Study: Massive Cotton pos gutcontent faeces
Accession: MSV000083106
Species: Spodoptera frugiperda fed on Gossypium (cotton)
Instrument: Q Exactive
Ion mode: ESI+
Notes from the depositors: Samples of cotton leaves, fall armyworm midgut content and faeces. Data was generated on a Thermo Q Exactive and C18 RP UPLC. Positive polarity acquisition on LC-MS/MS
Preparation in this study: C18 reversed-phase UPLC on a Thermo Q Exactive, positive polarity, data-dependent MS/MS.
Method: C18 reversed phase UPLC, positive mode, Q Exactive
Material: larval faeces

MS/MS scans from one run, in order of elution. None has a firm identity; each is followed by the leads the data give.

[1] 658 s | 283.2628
55.0549,6.37 [C4H7+]
67.0549,8.05 [C5H7+]
69.0704,8.02 [C5H9+]
71.0497,6.82 [C4H7O+]
81.0706,15.83 [C6H9+]
83.0861,9.96 [C6H11+]
95.0860,24.38 [C7H11+]
97.1015,8.36 [C7H13+]
109.1015,12.47 [C8H13+]
121.1014,5.42 [C9H13+]
135.1169,8.88 [C10H15+]
213.8891,8.50
231.8994,14.38
236.8779,8.66
241.8840,9.69
247.2424,7.29 [C18H31+ (loss of 2 H2O)]
259.8944,11.61
283.2632,100.00 [C18H35O2+ precursor]
Result: C18H35O2+; most likely C18H34O2 as [M+H]+. No structure assigned. (p = 0.71)

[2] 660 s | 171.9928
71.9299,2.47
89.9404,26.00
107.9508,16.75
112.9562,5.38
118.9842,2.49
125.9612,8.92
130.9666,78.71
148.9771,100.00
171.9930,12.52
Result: Likely inorganic or metal-containing ion. (p = 0.80)

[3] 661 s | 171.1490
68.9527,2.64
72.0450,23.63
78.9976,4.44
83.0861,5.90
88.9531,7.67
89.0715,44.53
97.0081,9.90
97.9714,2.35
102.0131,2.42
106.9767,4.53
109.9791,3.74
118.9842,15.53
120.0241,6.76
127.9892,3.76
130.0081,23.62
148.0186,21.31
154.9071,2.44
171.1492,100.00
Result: [M+H]+ of C9H18N2O; best candidate, uncertain: 3-Cyclohexyl-1,1-dimethylurea, CN(C)C(=O)NC1CCCCC1.

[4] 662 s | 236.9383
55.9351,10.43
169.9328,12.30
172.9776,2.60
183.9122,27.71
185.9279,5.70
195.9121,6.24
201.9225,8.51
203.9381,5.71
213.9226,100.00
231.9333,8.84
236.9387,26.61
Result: Likely inorganic or metal-containing ion. (p = 0.80)

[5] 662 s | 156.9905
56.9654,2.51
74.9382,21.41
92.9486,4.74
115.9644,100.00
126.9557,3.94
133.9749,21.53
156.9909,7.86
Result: Likely inorganic or metal-containing ion. (p = 0.80)

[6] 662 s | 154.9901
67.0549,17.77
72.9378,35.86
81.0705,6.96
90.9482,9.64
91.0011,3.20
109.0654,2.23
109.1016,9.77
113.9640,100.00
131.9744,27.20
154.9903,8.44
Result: Likely inorganic or metal-containing ion. (p = 0.80)

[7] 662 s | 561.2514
185.0422,7.93 [C6H10NaO5+]
203.0527,27.39 [C6H12NaO6+]
381.1892,5.77 [C18H30NaO7+]
399.1991,100.00 [C18H32NaO8+]
561.2521,86.04 [C24H42NaO13+ precursor]
Result: Tentative composition C24H42NaO13+. (p = 0.88).
Possible structures for C24H42O13 [M+Na]+ (probability): 0.24 CCCCCCCCCCC(=O)C(=O)OCC1OC(OC2(CO)OC(CO)C(O)C2O)C(O)C(O)C1O; 0.76 not listed

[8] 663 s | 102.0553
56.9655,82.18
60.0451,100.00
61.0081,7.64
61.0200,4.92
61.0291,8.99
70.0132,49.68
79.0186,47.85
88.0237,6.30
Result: Ion formula C4H8NO2+; adduct and structure open. Some main peaks are unassigned, so the spectrum may be mixed.

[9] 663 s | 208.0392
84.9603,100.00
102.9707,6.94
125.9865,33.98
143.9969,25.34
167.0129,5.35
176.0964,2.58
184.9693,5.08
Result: Likely inorganic or metal-containing ion. (p = 0.80)

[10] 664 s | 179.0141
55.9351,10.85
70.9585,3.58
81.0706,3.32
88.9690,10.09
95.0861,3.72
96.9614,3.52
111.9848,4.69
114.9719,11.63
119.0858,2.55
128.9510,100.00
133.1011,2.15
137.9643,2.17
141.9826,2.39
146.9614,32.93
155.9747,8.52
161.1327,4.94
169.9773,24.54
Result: Likely inorganic or metal-containing ion. (p = 0.80)

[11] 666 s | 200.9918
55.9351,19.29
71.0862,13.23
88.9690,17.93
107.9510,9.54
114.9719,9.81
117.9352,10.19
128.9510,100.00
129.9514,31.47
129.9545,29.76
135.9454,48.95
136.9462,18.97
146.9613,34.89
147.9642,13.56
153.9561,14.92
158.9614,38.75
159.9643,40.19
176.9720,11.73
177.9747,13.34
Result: Likely inorganic or metal-containing ion. (p = 0.80)

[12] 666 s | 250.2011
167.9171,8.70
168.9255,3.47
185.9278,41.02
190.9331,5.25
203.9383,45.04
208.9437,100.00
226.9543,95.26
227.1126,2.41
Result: Likely inorganic or metal-containing ion. (p = 0.80)

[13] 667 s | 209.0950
72.0450,46.00 [C3H6NO+]
81.0704,5.80 [C6H9+]
84.9603,15.71
96.9957,5.67 [CH5O3S+]
117.9597,10.48
120.0478,22.61 [C4H10NOS+ (loss of C3H7NO2)]
138.0582,20.57 [C4H12NO2S+ (loss of C3H5NO)]
146.0634,6.69 [C6H12NOS+ (loss of CH5NO2)]
150.0221,6.00 [C4H8NO3S+ (loss of C3H9N)]
159.1019,17.24
164.0736,8.53 [C6H14NO2S+ (loss of CH3NO)]
168.1070,39.92
173.0742,58.25 [C7H13N2OS+ (loss of 2 H2O)]
177.1122,16.44
181.1005,9.80 [C6H17N2O2S+ (loss of CO)]
191.0848,23.86 [C7H15N2O2S+ (loss of H2O)]
192.0687,100.00 [C7H14NO3S+ (loss of NH3)]
209.0952,76.51 [C7H17N2O3S+ precursor]
Result: Tentative composition C7H17N2O3S+. The call may need more than this one scan. (p = 0.82)

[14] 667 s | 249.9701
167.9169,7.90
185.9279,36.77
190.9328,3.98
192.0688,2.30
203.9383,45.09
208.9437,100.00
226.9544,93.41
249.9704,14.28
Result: Likely inorganic or metal-containing ion. (p = 0.80)

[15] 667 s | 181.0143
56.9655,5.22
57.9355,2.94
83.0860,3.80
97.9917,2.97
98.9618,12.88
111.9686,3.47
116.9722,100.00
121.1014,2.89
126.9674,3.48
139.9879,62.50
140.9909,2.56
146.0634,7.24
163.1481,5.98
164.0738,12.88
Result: Likely inorganic or metal-containing ion. (p = 0.80)
